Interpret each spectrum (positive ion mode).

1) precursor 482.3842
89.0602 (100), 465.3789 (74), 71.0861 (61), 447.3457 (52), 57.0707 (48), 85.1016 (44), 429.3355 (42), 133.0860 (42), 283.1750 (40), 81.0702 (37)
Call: Low-mass fragments fit 133.0860 C6H13O3+, 89.0602 C4H9O2+, 85.1016 C6H13+, 81.0702 C6H9+, 71.0861 C5H11+. Commonly read as 133.0860 (polyethylene glycol unit), 89.0602 (polyethylene glycol unit), though other structures fit. Formula: undetermined. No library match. RT 4.1 min.

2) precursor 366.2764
366.2763 (100, C19H41ClNO3+ precursor), 60.0452 (37, C2H6NO+), 334.2502 (32), 104.0709 (18, C4H10NO2+), 74.0606 (15, C3H8NO+), 316.2390 (12), 78.0110 (10, C2H5ClN+), 348.2659 (9), 72.0450 (8, C3H6NO+), 69.0706 (6, C5H9+)
Call: Ion formula probably C19H41ClNO3+. RT 3.9 min.

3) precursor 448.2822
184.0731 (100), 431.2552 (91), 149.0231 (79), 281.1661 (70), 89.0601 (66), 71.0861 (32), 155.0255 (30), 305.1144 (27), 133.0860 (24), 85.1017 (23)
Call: Low-mass fragments fit 133.0860 C6H13O3+, 89.0601 C4H9O2+, 85.1017 C6H13+, 71.0861 C5H11+. Commonly read as 133.0860 (polyethylene glycol unit), 89.0601 (polyethylene glycol unit), though other structures fit. Formula: undetermined. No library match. RT 3.8 min.

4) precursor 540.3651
104.1073 (100, C5H14NO+), 184.0730 (80, C5H15NO4P+), 540.3649 (53, C26H55NO8P+ precursor), 86.0969 (27, C5H12N+), 124.9997 (13, C2H6O4P+), 60.0815 (8, C3H10N+), 522.3544 (5), 60.0411 (2)
Call: Ion C26H55NO8P+, likely [M+H]+ of C26H54NO8P; structure open. Likely class: Glycerophospholipids. RT 4.2 min.

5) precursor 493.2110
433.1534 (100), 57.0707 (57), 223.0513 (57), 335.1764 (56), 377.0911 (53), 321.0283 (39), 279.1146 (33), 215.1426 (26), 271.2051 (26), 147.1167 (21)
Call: Low-mass fragments fit 147.1167 C11H15+. Formula: undetermined. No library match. RT 4.0 min.

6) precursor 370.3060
132.0766 (100, C4H10N3O2+), 370.3058 (46, C20H40N3O3+ precursor), 90.0554 (33, C3H8NO2+), 195.0359 (26), 116.9681 (24), 114.0662 (5, C4H8N3O+), 329.0072 (3)
Call: Ion C20H40N3O3+, likely [M+H]+ of C20H39N3O3; structure open. Likely class: Carboxylic acids and derivatives. RT 4.2 min.

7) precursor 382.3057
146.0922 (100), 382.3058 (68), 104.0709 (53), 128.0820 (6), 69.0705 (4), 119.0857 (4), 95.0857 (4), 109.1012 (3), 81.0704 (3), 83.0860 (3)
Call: Low-mass fragments fit 128.0820 C5H10N3O+, 104.0709 C4H10NO2+. Formula: undetermined. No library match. RT 4.2 min.

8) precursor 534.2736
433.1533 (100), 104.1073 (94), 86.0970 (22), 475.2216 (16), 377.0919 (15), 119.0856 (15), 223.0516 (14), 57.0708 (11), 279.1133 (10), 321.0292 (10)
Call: Low-mass fragments fit 119.0856 C9H11+, 104.1073 C5H14NO+, 86.0970 C5H12N+. Commonly read as 104.1073 (choline), though other structures fit. Tentative formulas, best first: C25H44NO9S+ (score 0.09, explains 75%). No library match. RT 4.0 min.

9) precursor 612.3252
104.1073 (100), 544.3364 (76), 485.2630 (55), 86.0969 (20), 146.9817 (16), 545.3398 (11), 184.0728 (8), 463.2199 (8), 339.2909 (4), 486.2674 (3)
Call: Low-mass fragments fit 104.1073 C5H14NO+, 86.0969 C5H12N+. Commonly read as 104.1073 (choline), though other structures fit. Formula: undetermined. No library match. RT 4.1 min.

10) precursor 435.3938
435.3941 (100, C27H51N2O2+ precursor), 99.0921 (83, C5H11N2+), 58.0659 (73, C3H8N+), 140.1432 (19, C9H18N+), 98.0969 (14, C6H12N+), 82.0657 (12, C5H8N+), 81.0704 (9, C6H9+), 155.1537 (5, C9H19N2+), 184.0734 (4), 141.1385 (4, C8H17N2+)
Call: Ion formula probably C27H51N2O2+. RT 4.1 min.

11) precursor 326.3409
268.2993 (100), 326.3409 (99, C21H44NO+ precursor), 58.0659 (99, C3H8N+), 298.3112 (14, C19H40NO+), 269.3027 (8), 81.0703 (8, C6H9+), 57.0705 (7, C4H9+), 71.0859 (6, C5H11+), 95.0857 (6, C7H11+), 98.9844 (6)
Call: Ion formula probably C21H44NO+. RT 4.0 min.

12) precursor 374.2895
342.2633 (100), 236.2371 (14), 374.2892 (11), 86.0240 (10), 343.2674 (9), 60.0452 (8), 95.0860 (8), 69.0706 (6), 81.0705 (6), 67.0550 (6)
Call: Ion C20H40NO5+, likely [M+H]+ of C20H39NO5; structure open. RT 4.0 min.

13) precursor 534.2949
104.1073 (100, C5H14NO+), 433.1536 (44), 534.2945 (44, C24H50KNO7P+ precursor), 86.0969 (22, C5H12N+), 119.0856 (16, C9H11+), 475.2207 (16), 120.0888 (8), 377.0940 (6), 223.0517 (6), 321.0287 (5)
Call: Probably LPC 16:0, C24H50NO7P, as [M+K]+. RT 4.0 min.

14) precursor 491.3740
99.0443 (100, C5H7O2+), 473.3610 (46), 71.0861 (41, C5H11+), 89.0601 (40), 133.0858 (30), 57.0706 (26, C4H9+), 85.1018 (12, C6H13+), 81.0705 (12, C6H9+), 121.1010 (12, C9H13+), 87.0445 (12, C4H7O2+)
Call: Ion formula probably C30H51O5+. RT 4.2 min.

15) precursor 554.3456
184.0731 (100, C5H15NO4P+), 554.3444 (73, C26H53NO9P+ precursor), 86.0969 (67, C5H12N+), 139.0155 (40, C3H8O4P+), 198.0889 (33, C6H17NO4P+), 104.1072 (27, C5H14NO+), 60.0815 (14, C3H10N+), 496.3382 (13), 124.9998 (11, C2H6O4P+), 89.0602 (5, C4H9O2+)
Call: Ion C26H53NO9P+, likely [M]+ of C26H53NO9P; structure open. Likely class: Glycerophospholipids. RT 4.1 min.
Candidates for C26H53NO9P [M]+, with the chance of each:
  CCCCCCCCCCCCCCCC(=O)OCC(COP(=O)(OC)OCC[N+](C)(C)C)OC(=O)O (in silico) 15%
  none of these 85%

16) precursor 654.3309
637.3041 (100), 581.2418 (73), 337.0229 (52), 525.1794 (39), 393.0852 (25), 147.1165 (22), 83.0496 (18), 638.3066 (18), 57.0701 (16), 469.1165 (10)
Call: Ion formula probably C33H54NO8P2+. RT 4.2 min.

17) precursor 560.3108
104.1073 (100, C5H14NO+), 560.3109 (50, C26H52KNO7P+ precursor), 86.0969 (21, C5H12N+), 501.2371 (17)
Call: Probably LPC 18:1, C26H52NO7P, as [M+K]+. RT 4.1 min.

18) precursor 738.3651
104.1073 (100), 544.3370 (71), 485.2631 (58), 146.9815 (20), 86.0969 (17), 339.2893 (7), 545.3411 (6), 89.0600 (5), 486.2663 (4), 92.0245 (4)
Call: Low-mass fragments fit 104.1073 C5H14NO+, 86.0969 C5H12N+. Commonly read as 104.1073 (choline), though other structures fit. Formula: undetermined. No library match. RT 4.1 min.

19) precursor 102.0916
59.0499 (100, C3H7O+), 74.0971 (56, C4H12N+), 61.0292 (55), 53.0030 (30), 60.0452 (25, C2H6NO+), 58.0659 (24, C3H8N+), 102.0917 (16, C5H12NO+ precursor), 72.0815 (7, C4H10N+), 60.0532 (7), 84.0895 (5)
Call: Ion formula probably C5H12NO+. RT 4.0 min.

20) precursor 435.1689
229.0020 (100), 183.0414 (60), 117.0101 (59), 165.0308 (58, C5H10O4P+), 83.0496 (28, C5H7O+), 435.1685 (26, C19H33O7P2+ precursor), 82.9897 (22, H4O3P+), 147.0202 (17, C5H8O3P+), 379.1074 (11, C15H25O7P2+), 159.0203 (11, C6H8O3P+)
Call: Ion C19H33O7P2+, likely [M+H]+ of C19H32O7P2; structure open. RT 3.8 min.
Candidates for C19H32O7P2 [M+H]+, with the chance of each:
  CC(C)(C)c1ccc(OP2OCC(CO)(COP(O)O)CO2)c(C(C)(C)C)c1 (in silico) 20%
  none of these 80%

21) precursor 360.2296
217.0622 (100, C10H14ClO3+), 71.0861 (54, C5H11+), 89.0601 (47), 85.1018 (39, C6H13+), 155.0255 (35, C8H8ClO+), 57.0707 (22, C4H9+), 360.2292 (12, C19H35ClNO3+ precursor), 199.0522 (6), 281.1661 (5), 218.0666 (3)
Call: Ion C19H35ClNO3+, likely [M+NH4]+ of C19H31ClO3; structure open. RT 4.0 min.

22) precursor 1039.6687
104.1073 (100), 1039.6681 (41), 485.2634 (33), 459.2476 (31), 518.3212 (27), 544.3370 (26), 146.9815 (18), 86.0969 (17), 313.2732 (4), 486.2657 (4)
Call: Low-mass fragments fit 104.1073 C5H14NO+, 86.0969 C5H12N+. Commonly read as 104.1073 (choline), 86.0969 (leucine or isoleucine immonium), though other structures fit. Formula: undetermined. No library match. RT 4.0 min.

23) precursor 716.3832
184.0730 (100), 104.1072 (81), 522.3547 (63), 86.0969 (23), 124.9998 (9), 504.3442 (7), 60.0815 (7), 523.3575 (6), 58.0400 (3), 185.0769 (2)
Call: Low-mass fragments fit 104.1072 C5H14NO+, 86.0969 C5H12N+. Commonly read as 104.1072 (choline), though other structures fit. Formula: undetermined. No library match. RT 4.0 min.

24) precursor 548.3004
119.0855 (100, C9H11+), 133.0646 (13, C9H9O+), 531.2731 (11), 263.1271 (6), 184.0731 (6), 104.1073 (5), 120.0887 (4), 83.0496 (3), 397.2004 (3), 135.0803 (3)
Call: Ion formula probably C33H42NO6+. RT 3.9 min.

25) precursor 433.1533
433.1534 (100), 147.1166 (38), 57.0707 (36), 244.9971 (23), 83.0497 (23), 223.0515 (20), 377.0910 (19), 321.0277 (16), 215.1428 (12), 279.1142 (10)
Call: Neutral losses: C4H8 to 377.0910. Low-mass fragments fit 83.0497 C5H7O+. Formula: undetermined. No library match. RT 4.0 min.

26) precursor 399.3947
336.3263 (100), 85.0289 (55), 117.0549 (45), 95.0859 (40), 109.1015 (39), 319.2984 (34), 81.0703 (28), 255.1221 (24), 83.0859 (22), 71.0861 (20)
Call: Low-mass fragments fit 117.0549 C5H9O3+, 109.1015 C8H13+, 95.0859 C7H11+, 85.0289 C4H5O2+, 83.0859 C6H11+, 81.0703 C6H9+, 71.0861 C5H11+. Formula: undetermined. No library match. RT 4.2 min.

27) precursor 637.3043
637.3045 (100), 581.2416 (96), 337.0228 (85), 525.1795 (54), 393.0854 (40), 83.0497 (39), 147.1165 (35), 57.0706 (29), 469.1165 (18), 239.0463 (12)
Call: Ion formula probably C33H51O8P2+. RT 4.2 min.

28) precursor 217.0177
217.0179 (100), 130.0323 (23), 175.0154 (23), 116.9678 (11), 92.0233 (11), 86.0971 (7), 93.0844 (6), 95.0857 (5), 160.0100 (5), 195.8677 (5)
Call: Formula: undetermined. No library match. RT 4.2 min.

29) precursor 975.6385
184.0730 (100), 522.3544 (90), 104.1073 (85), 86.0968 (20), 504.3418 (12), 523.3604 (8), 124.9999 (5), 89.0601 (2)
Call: Low-mass fragments fit 104.1073 C5H14NO+, 86.0968 C5H12N+. Commonly read as 104.1073 (choline), though other structures fit. Formula: undetermined. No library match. RT 4.1 min.

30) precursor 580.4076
184.0732 (100, C5H15NO4P+), 104.1073 (83, C5H14NO+), 522.3552 (69, C26H53NO7P+), 86.0969 (23, C5H12N+), 124.9999 (9, C2H6O4P+), 523.3588 (7), 504.3442 (6), 60.0815 (5, C3H10N+), 92.0211 (3)
Call: Ion formula probably C28H59N3O7P+. RT 4.1 min.

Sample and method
Sample origin: Homo sapiens
Instrument: Q-Exactive MS
Study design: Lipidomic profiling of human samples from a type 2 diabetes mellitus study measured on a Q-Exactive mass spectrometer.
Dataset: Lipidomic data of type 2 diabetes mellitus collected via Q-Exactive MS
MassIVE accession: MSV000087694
